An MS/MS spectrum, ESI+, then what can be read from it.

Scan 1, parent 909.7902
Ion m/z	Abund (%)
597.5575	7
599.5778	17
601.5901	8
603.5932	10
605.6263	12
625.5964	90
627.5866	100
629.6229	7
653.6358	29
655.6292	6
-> Composition C57H106NaO6+; not identified further. This scan alone may not settle the call. tR 1728 s.

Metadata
Sample origin: Homo sapiens
Mass spectrometer: LTQ Orbitrap Velos
Run details: material: cells; treatment: viral protein orf8 plasmid; strain: HEK293T; time: 48 h
Project: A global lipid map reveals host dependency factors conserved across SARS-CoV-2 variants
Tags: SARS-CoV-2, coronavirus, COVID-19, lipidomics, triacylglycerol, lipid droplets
